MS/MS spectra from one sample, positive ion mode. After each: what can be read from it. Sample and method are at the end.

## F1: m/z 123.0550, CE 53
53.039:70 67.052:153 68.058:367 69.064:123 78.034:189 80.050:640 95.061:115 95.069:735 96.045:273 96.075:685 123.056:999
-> The ion is C6H7N2O+. The spectrum may be mixed. RT = 14.5 min

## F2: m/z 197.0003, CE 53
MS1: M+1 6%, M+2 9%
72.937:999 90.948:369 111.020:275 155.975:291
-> Reads as inorganic or metal-containing ion. RT = 14.5 min

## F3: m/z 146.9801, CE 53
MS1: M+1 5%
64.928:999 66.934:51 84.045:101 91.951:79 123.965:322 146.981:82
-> Reads as inorganic or metal-containing ion. RT = 14.5 min

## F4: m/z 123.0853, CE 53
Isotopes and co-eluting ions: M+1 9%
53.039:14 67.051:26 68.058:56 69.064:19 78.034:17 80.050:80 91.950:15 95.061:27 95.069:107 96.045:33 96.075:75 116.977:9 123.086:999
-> Precursor loses HCN to 96.075. RT = 14.4 min

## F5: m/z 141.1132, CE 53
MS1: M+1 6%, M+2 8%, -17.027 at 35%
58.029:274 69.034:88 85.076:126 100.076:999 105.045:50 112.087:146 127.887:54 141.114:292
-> The ion is C6H13N4+. Some main peaks are unassigned, so the spectrum may be mixed. RT = 14.5 min

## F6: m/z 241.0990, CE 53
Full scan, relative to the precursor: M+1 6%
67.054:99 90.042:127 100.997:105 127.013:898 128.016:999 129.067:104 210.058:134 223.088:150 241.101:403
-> Precursor loses H2O to 223.088, CH5N to 210.058. RT = 14.5 min

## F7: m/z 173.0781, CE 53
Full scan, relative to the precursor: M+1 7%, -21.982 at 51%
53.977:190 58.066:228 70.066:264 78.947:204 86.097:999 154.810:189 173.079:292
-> Unassigned. RT = 14.7 min

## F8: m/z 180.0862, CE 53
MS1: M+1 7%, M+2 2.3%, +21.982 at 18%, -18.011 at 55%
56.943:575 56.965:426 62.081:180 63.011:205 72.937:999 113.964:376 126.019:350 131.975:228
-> Reads as inorganic or metal-containing ion. RT = 14.6 min

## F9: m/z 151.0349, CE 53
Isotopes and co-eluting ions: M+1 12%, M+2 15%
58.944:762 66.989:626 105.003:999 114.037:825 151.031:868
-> Likely magnesium adduct ion: MgC5H7N2O2+. A better scan would help confirm this. RT = 14.7 min

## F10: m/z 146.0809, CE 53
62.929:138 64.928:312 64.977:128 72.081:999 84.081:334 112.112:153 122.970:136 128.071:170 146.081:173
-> Ion C6H12NO3+, likely [M+H]+ of C6H11NO3; structure open. Likely class: Carboxylic acids and derivatives. The spectrum may be mixed. RT = 14.6 min.
Assigned peaks: m/z 72.081 C4H10N+ (C2H2O3 lost); m/z 84.081 C5H10N+ (CH2O3 lost); m/z 128.071 C6H10NO2+ (H2O lost); m/z 146.081 C6H12NO3+ (precursor)

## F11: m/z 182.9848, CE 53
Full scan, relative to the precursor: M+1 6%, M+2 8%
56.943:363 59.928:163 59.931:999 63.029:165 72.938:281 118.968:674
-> Reads as inorganic or metal-containing ion. RT = 14.5 min

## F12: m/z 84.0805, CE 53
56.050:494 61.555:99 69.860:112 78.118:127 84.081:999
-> The ion is C5H10N+. A better scan would help confirm this. The spectrum may be mixed. RT = 14.6 min.
Possible structures for C5H11NO [M+H-H2O]+ (probability): N-Butylformamide, CCCCNC=O (16%); Diethylformamide, CCN(C=O)CC (3%); not listed (81%)
Assigned peaks: m/z 56.050 C3H6N+ (C2H4 lost); m/z 84.081 C5H10N+ (precursor)

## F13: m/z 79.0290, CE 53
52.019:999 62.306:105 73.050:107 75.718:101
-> Ion C4H3N2+, likely [M+H]+ of C4H2N2; structure open. A better scan would help confirm this. RT = 14.6 min.
Possible structures for C4H2N2 [M+H]+ (probability): fumaronitrile, N#CC=CC#N (30%); 2-methylidenepropanedinitrile, C=C(C#N)C#N (4%); not listed (66%)
Assigned peaks: m/z 52.019 C3H2N+ (HCN lost)

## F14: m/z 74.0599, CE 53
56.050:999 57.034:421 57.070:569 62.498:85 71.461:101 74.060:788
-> Ion C3H8NO+, likely [M+H]+ of C3H7NO; structure open. The spectrum may be mixed. RT = 14.6 min.
Possible structures for C3H7NO [M+H]+ (probability): Aminoacetone, CC(=O)CN (32%); not listed (68%)
Assigned peaks: m/z 56.050 C3H6N+ (H2O lost); m/z 57.034 C3H5O+ (NH3 lost); m/z 74.060 C3H8NO+ (precursor)

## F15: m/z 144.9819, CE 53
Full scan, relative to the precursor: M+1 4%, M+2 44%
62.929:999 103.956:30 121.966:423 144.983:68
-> Reads as inorganic or metal-containing ion. RT = 14.6 min

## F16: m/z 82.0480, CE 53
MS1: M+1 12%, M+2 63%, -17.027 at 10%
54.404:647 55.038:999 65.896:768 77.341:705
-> The ion is C4H5N2+. The selected precursor is its M+1 isotope peak. RT = 14.6 min

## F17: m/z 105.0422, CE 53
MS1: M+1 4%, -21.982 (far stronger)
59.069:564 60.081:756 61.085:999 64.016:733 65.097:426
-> The ion is C4H6N2Na+. Another ion of the same compound would help confirm this. RT = 14.5 min

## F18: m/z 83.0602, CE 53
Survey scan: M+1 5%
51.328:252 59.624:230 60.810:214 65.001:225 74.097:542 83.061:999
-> The ion is C4H7N2+. A better scan would help confirm this. Some main peaks are unassigned, so the spectrum may be mixed. RT = 14.6 min

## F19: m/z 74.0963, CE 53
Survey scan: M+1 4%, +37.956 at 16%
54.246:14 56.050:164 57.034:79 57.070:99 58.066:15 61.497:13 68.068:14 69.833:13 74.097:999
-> Ion formula probably C4H12N+. RT = 14.6 min

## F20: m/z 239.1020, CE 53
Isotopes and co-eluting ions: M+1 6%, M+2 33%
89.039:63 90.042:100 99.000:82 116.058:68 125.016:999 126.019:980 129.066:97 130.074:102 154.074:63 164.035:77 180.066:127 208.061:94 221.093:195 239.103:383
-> The ion is C13H17ClNO+. The selected precursor is its M+1 isotope peak. RT = 14.5 min

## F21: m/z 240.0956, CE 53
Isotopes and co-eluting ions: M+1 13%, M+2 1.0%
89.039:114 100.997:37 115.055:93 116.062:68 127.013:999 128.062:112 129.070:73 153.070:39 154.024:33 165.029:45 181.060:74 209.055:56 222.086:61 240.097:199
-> The ion is C13H17ClNO+. The selected precursor is its M+2 isotope peak. RT = 14.7 min

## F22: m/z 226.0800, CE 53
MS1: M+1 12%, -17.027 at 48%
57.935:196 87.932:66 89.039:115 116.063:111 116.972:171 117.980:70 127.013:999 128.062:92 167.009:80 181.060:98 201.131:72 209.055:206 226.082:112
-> The ion is C12H15ClNO+. The selected precursor is its M+2 isotope peak. RT = 14.4 min

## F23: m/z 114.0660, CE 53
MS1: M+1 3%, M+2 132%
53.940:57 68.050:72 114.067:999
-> The ion is C4H8N3O+. A better scan would help confirm this. RT = 14.5 min

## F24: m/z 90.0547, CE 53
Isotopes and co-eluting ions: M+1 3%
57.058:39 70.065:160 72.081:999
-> Ion formula probably C3H8NO2+. Some main peaks are unassigned, so the spectrum may be mixed. RT = 14.5 min

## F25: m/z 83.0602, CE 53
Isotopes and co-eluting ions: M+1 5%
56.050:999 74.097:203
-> Ion C4H7N2+, likely [M+H]+ of C4H6N2; structure open. RT = 14.7 min.
Possible structures for C4H6N2 [M+H]+ (probability): Fomepizole, Cc1cn[nH]c1 (21%); 4-methylimidazole, Cc1cnc[nH]1 (7%); not listed (72%)
Assigned peaks: m/z 56.050 C3H6N+ (HCN lost)

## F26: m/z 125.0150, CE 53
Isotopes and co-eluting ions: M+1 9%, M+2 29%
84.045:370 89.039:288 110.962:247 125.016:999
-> Ion formula probably C7H6Cl+. A better scan would help confirm this. RT = 14.5 min

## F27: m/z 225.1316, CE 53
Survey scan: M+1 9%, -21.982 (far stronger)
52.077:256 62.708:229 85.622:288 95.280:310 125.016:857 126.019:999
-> The ion is C8H18N4NaO2+. Another ion of the same compound would help confirm this. Some main peaks are unassigned, so the spectrum may be mixed. RT = 14.7 min

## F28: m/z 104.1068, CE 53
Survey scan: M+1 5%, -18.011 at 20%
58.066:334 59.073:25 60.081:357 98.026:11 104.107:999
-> Tentatively Choline, C[N+](C)(C)CCO (C5H14NO, [M]+). Likely class: Organonitrogen compounds. RT = 14.6 min.
Possible structures for C5H14NO [M]+ (probability): Choline, C[N+](C)(C)CCO (59%); not listed (41%)
Assigned peaks: m/z 58.066 C3H8N+ (C2H6O lost); m/z 60.081 C3H10N+ (C2H4O lost); m/z 104.107 C5H14NO+ (precursor)

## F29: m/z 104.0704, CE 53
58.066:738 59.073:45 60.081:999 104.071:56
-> Ion C4H10NO2+, likely [M+H]+ of C4H9NO2; structure open. The spectrum may be mixed. RT = 14.5 min.
Assigned peaks: m/z 58.066 C3H8N+ (CH2O2 lost); m/z 60.081 C3H10N+ (CO2 lost); m/z 104.071 C4H10NO2+ (precursor)

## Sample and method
Organism: Rattus norvegicus
Instrument: Thermo Q Exactive Orbitrap
Run details: health: control (group housed); time: 3 weeks treatment; dose: 15 mg/kg/day; treatment: fluoxetine; material: serum; group: Control
Study: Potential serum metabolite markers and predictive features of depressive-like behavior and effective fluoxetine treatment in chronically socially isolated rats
